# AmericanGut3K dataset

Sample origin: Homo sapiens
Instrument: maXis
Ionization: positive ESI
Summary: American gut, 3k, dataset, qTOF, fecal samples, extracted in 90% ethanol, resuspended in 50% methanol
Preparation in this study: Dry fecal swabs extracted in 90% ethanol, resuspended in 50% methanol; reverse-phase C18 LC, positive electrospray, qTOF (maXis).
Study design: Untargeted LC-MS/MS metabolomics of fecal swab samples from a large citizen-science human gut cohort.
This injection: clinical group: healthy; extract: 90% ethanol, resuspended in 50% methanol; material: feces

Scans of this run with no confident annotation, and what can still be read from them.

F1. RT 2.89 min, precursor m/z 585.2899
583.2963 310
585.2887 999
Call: Best ion formula, uncertain: C24H50KO13+. This scan alone may not settle the call.

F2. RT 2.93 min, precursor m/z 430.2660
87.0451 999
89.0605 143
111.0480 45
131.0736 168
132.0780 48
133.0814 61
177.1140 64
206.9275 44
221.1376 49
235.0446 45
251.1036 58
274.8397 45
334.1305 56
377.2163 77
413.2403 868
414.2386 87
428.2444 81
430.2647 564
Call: Mass differences fit NH3 to 413.2403. Low-mass fragments fit 89.0605 C4H9O2+. Formula: undetermined. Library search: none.

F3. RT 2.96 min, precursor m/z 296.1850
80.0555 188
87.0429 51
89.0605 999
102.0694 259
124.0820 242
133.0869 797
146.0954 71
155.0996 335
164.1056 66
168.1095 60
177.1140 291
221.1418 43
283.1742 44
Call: Best ion formula, uncertain: C16H26NO4+. This scan alone may not settle the call.

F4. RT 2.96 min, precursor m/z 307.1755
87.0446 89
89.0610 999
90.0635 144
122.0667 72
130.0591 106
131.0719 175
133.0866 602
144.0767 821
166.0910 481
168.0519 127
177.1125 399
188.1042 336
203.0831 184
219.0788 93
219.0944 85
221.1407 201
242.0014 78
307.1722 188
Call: Low-mass fragments fit 87.0446 C4H7O2+. Formula: undetermined. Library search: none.

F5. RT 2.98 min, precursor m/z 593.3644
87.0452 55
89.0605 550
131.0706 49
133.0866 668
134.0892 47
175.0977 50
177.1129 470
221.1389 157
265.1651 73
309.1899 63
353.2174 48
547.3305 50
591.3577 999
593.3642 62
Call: Low-mass fragments fit 89.0605 C4H9O2+. Formula: undetermined. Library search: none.

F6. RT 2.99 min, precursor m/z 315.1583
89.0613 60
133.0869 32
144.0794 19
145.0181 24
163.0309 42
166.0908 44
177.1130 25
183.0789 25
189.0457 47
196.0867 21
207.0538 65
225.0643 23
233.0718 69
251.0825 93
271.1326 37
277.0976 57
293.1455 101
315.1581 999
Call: Best ion formula, uncertain: C19H23O4+. This scan alone may not settle the call.

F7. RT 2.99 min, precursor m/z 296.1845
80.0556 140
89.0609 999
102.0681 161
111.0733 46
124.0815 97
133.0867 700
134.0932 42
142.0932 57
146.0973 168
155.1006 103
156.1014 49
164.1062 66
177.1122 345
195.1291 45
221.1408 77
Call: Best ion formula, uncertain: C16H26NO4+. This scan alone may not settle the call.

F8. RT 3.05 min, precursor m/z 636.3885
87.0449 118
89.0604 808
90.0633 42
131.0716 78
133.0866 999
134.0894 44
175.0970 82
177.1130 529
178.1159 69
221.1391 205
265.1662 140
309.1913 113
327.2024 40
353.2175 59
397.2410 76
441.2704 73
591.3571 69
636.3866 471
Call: Low-mass fragments fit 89.0604 C4H9O2+, 87.0449 C4H7O2+. Formula: undetermined. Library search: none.

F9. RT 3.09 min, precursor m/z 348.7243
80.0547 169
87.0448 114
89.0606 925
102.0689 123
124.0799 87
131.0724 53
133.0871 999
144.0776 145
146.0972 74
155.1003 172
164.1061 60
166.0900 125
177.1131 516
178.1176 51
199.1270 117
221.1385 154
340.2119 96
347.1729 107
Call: Low-mass fragments fit 89.0606 C4H9O2+, 87.0448 C4H7O2+. Formula: undetermined. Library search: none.

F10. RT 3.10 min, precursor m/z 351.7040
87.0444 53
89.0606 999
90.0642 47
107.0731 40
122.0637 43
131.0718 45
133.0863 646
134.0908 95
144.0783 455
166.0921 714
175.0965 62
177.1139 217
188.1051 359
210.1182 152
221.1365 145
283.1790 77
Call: Low-mass fragments fit 87.0444 C4H7O2+. Formula: undetermined. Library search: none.

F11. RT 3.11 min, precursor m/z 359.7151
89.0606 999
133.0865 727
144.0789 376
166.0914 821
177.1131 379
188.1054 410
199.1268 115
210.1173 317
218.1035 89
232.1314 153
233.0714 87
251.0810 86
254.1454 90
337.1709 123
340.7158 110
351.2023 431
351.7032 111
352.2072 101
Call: Low-mass fragments fit 89.0606 C4H9O2+. Formula: undetermined. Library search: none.

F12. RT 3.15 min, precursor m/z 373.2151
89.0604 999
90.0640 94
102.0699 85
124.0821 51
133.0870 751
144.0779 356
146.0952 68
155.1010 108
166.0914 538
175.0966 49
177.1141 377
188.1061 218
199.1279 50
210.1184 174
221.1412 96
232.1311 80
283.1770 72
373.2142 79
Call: Reads as magnesium adduct ion (MgC11H33N4O8+).

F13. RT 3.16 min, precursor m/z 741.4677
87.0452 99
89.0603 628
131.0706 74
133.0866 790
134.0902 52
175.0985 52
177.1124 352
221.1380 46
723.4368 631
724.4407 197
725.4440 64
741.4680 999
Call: Low-mass fragments fit 131.0706 C6H11O3+, 89.0603 C4H9O2+. Formula candidates: C42H65N2O9+ 0.22. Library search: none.

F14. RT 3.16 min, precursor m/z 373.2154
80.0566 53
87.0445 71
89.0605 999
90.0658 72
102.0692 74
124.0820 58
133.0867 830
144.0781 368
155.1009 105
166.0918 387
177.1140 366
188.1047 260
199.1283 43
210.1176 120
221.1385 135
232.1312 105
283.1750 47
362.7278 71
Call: Reads as magnesium adduct ion (MgC11H33N4O8+).

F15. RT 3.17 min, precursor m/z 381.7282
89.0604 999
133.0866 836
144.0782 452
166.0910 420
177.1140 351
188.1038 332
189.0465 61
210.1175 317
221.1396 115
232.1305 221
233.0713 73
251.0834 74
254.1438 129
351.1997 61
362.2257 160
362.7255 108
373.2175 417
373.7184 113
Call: Low-mass fragments fit 89.0604 C4H9O2+. Formula: undetermined. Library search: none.
